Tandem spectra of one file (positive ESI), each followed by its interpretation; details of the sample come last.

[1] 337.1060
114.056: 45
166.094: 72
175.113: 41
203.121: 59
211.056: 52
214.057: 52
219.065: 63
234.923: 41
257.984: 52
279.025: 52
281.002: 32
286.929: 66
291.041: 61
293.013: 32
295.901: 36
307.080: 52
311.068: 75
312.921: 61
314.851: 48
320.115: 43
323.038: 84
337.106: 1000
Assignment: Ion formula probably C18H18NaO5+. This scan alone may not settle the call. Retention 0.8 min.

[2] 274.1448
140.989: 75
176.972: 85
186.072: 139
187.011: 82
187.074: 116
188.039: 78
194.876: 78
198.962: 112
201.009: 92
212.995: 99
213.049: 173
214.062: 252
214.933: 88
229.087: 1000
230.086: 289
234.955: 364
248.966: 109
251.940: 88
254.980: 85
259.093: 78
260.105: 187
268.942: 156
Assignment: Ion formula probably C16H20NO3+. This scan alone may not settle the call. Much of the strong signal is not assigned to this ion. Retention 0.9 min.

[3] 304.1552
141.090: 99
143.978: 107
174.955: 92
184.050: 107
187.002: 95
205.050: 202 = C11H9O4+ (C6H13N lost)
213.056: 76
214.879: 65
216.894: 76
217.049: 99 = C12H9O4+ (C5H13N lost)
226.061: 57
227.070: 103 = C14H11O3+ (C3H11NO lost)
229.050: 95
229.089: 103 = C14H13O3+ (C3H9NO lost)
230.055: 84
245.107: 80
259.054: 156
259.096: 1000 = C15H15O4+ (C2H7N lost)
263.900: 65
279.907: 80
281.077: 61
290.101: 168
Assignment: Ion formula probably C17H22NO4+. This scan alone may not settle the call. Estimated probability 0.80. Retention 1.0 min.

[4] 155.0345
90.945: 46
124.975: 150
133.978: 183
134.011: 86
137.024: 1000 = C7H5O3+ (H2O lost)
138.122: 98
142.968: 64
155.034: 501 = precursor
Assignment: Likely formula C7H6O4 ([M+H]+, ion C7H7O4+). Class: Benzene and substituted derivatives. This scan alone may not settle the call. Estimated probability 0.92. Retention 1.0 min.
Possible structures for C7H6O4 [M+H]+ (probability): 2,5-dihydroxybenzoic acid, O=C(O)c1cc(O)ccc1O: 0.08 | 2,3-Dihydroxybenzoic acid, O=C(O)c1cccc(O)c1O: 0.07 | 2,4-Dihydroxybenzoic acid, O=C(O)c1ccc(O)cc1O: 0.06 | 2,6-Dihydroxybenzoic acid, O=C(O)c1c(O)cccc1O: 0.03 | not listed: 0.76

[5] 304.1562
147.039: 79
151.039: 98 = C8H7O3+
161.138: 96
201.054: 84
212.923: 87
226.059: 79
229.047: 208
230.050: 104
235.012: 76
243.083: 73
244.081: 73
245.115: 90
259.050: 79
259.098: 1000 = C15H15O4+ (C2H7N lost)
260.103: 171
263.906: 185
276.938: 96
279.942: 73
281.090: 112
289.142: 67
290.085: 149
304.158: 98 = precursor
Assignment: Ion formula probably C17H22NO4+. This scan alone may not settle the call. Estimated probability 0.79. Retention 1.0 min.

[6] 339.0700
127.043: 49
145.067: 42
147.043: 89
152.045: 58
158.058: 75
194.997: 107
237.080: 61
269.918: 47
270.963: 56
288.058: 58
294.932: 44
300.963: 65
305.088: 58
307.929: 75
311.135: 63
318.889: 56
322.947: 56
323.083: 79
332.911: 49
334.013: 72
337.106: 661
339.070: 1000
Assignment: Ion formula probably C13H16NaO9+. Another ion of the same compound would help confirm this. Retention 1.0 min.

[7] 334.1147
83.009: 86
85.026: 82
105.035: 189 = C7H5O+
109.025: 96
137.022: 354
145.052: 65
146.873: 93
149.059: 347 = C9H9O2+
155.035: 1000 = C7H7O4+
156.045: 137 = C10H6NO+
192.984: 79
214.074: 103 = C9H12NO5+
229.085: 144
255.880: 100
283.994: 76
287.110: 72
304.950: 96
310.982: 79
317.097: 165
322.892: 96
323.002: 131
332.189: 107
Assignment: Ion formula C13H20NO9+; adduct and structure open. This scan alone may not settle the call. Estimated probability 0.90. Retention 1.0 min.

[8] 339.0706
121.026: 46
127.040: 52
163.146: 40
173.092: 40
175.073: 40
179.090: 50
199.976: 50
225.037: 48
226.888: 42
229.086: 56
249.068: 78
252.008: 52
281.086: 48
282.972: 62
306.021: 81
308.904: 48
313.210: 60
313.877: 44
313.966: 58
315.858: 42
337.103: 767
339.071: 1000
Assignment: Ion formula probably C15H15O9+. This scan alone may not settle the call. Retention 1.1 min.

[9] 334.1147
103.040: 100 = C4H7O3+
127.043: 127
137.025: 405 = C7H5O3+
145.045: 132
149.062: 350 = C9H9O2+
150.067: 95
155.036: 1000 = C7H7O4+
156.033: 164
164.065: 118
180.083: 100
237.054: 132
245.086: 132 = C7H17O9+ (C6H3N lost)
247.008: 177 = C8H7O9+ (C5H13N lost)
255.026: 155
301.085: 118
301.794: 146
309.907: 146
315.124: 186
316.062: 146
317.068: 105
317.885: 136
323.018: 118
Assignment: Ion formula probably C13H20NO9+. This scan alone may not settle the call. Estimated probability 0.88. Retention 1.1 min.

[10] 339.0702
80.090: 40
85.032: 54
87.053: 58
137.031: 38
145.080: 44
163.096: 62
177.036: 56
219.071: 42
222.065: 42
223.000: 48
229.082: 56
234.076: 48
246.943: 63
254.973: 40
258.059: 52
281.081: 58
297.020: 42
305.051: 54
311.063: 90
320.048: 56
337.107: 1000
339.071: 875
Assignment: Ion formula probably C15H15O9+. This scan alone may not settle the call. Retention 1.1 min.

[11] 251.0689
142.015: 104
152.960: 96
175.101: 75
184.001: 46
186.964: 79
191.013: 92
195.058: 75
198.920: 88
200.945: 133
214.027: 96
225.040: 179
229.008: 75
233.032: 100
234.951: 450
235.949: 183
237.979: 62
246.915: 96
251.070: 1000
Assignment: Ion formula probably C14H12NaO3+. Another ion of the same compound would help confirm this. Retention 1.1 min.

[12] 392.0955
99.048: 46
100.052: 41
121.033: 74
136.012: 51
167.002: 43
189.036: 67
203.054: 119 = C6H12NaO6+
210.973: 61
214.131: 47
228.988: 41
230.045: 290
237.020: 38
240.050: 43
265.141: 41
279.116: 54
283.028: 43
290.041: 41
343.044: 57
349.151: 72
361.045: 57
390.265: 41
392.094: 1000 = precursor
Assignment: Likely formula C16H19NO9 ([M+Na]+, ion C16H19NNaO9+). This scan alone may not settle the call. Estimated probability 0.91. Retention 1.1 min.
Possible structures for C16H19NO9 [M+Na]+ (probability): O=C(O)CC1(OC2OC(CO)C(O)C(O)C2O)C(=O)Nc2ccccc21: 0.15 | not listed: 0.85

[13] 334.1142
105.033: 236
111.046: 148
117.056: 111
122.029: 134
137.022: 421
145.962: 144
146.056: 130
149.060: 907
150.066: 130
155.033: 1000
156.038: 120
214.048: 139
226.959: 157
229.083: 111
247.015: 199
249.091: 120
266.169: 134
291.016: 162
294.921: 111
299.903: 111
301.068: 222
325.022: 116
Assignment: Ion formula C13H20NO9+; adduct and structure open. This scan alone may not settle the call. Retention 1.1 min.

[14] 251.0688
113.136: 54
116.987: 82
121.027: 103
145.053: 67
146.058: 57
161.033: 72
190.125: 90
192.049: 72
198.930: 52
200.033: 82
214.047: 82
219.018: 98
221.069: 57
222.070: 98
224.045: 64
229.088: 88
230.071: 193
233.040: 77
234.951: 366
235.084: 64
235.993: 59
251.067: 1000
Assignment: Ion formula probably C14H12NaO3+. Another ion of the same compound would help confirm this. Retention 1.1 min.

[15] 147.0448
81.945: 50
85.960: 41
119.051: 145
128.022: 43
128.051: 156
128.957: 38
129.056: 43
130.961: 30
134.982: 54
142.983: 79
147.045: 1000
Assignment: Ion formula C9H7O2+; adduct and structure open. This scan alone may not settle the call. Retention 1.1 min.

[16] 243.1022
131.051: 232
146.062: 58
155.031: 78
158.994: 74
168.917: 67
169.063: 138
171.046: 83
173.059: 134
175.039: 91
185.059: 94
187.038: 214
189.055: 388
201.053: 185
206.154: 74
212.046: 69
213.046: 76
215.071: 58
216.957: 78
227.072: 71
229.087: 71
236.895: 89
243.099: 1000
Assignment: Neutral losses: C2H4 to 215.071, C5H8 to 175.039. Formula: undetermined. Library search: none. Retention 1.1 min.

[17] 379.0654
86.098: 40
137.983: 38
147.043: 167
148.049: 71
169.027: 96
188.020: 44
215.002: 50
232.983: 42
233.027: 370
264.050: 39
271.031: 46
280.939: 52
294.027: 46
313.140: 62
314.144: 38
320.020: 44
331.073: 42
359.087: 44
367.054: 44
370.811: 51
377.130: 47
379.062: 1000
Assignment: Low-mass fragments fit 86.098 C5H12N+. Formula: undetermined. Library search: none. Retention 1.1 min.

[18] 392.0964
83.048: 23
119.054: 22
143.038: 57
147.037: 47
159.029: 27 = C6H7O5+
166.041: 25
168.034: 41
168.998: 22 = C3H5O8+
174.133: 23
177.004: 25 = C5H5O7+
195.004: 22
203.055: 32
206.992: 28
230.043: 209 = C10H9NNaO4+
257.033: 35
277.077: 24
286.106: 22 = C14H17NNaO4+
295.856: 39
350.077: 19
352.068: 24
379.760: 20
392.098: 1000 = precursor
Assignment: Likely formula C16H19NO9 ([M+Na]+, ion C16H19NNaO9+). This scan alone may not settle the call. Estimated probability 0.90. Retention 1.1 min.
Possible structures for C16H19NO9 [M+Na]+ (probability): O=C(O)CC1(OC2OC(CO)C(O)C(O)C2O)C(=O)Nc2ccccc21: 0.13 | not listed: 0.87

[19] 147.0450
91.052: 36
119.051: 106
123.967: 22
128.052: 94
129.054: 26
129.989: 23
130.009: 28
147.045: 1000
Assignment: Ion formula C9H7O2+; adduct and structure open. This scan alone may not settle the call. Retention 1.1 min.

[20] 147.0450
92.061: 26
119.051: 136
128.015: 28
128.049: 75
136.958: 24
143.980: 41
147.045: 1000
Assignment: Ion formula C9H7O2+; adduct and structure open. This scan alone may not settle the call. Retention 1.2 min.

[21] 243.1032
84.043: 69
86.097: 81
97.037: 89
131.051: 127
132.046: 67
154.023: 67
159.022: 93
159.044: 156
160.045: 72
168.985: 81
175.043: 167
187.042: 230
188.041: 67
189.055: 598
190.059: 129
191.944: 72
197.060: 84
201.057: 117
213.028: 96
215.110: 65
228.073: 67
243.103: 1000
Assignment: Neutral losses: CO to 215.110, C3H6 to 201.057, C4H8 to 187.042, C5H8 to 175.043. Low-mass fragments fit 86.097 C5H12N+. Formula: undetermined. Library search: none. Retention 1.2 min.

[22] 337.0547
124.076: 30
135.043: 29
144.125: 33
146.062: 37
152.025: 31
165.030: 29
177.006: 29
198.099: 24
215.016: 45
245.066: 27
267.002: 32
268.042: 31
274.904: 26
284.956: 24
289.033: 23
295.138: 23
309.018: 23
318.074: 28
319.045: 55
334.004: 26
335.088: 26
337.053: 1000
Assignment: Ion formula probably C13H14NaO9+. Another ion of the same compound would help confirm this. Retention 1.2 min.

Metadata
Organism: Citrus sinensis
MS platform: maXis 4G
Study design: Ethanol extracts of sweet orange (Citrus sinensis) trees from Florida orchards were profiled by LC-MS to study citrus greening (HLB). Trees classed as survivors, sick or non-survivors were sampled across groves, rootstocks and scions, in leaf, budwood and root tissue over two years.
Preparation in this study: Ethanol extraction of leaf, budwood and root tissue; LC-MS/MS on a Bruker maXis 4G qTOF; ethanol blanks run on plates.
This injection: setting: orchard grove; genotype: rootstock Sour Orange; extract: ethanol; disease rating: 1.5; material: Roots; health: Survivor; strain: Parson Brown scion
Study: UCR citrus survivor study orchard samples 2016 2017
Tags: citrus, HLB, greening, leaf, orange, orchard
